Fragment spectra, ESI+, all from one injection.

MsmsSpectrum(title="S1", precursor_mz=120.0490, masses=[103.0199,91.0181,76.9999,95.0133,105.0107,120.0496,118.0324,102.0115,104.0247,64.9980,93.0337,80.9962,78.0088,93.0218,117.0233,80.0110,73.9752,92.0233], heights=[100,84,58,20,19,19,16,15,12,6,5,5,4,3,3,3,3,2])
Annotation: No confident formula. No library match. RT 24 s.

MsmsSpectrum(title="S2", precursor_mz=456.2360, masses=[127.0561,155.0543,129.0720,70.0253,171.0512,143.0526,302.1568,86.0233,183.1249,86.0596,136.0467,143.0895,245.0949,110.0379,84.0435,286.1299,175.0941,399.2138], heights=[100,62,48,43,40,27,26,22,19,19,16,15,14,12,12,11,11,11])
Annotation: By mass alone: 86.0596 C4H8NO+, 86.0233 C3H4NO2+. No confident formula. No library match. RT 80 s.

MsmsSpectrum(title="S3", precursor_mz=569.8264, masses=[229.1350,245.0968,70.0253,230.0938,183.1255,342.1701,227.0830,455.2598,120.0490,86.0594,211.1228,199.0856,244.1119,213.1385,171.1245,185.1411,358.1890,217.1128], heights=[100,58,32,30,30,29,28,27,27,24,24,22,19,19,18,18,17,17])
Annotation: By mass alone: 86.0594 C4H8NO+. No confident formula. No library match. RT 208 s.

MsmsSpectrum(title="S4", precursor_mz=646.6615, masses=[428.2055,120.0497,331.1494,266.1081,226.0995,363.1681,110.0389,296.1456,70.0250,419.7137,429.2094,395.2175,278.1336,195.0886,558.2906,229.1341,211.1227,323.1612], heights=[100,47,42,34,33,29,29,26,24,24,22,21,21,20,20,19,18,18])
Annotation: No confident formula. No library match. RT 259 s.

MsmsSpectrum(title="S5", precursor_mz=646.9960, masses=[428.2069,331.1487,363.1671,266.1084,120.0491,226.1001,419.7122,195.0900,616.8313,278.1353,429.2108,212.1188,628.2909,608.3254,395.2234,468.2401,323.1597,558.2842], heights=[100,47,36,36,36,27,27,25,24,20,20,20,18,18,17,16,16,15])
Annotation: No confident formula. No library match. RT 568 s.

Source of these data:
Source: Paenibacillus
MS platform: impact HD
Study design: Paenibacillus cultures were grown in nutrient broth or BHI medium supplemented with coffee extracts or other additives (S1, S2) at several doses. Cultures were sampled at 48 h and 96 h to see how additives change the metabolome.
Material: bacterial culture extract
Time: 48 h
Treatment: coffee extract
Medium: BHI
Title: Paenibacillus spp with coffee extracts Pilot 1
Tags: Paenibacillus, Coffee
Accession: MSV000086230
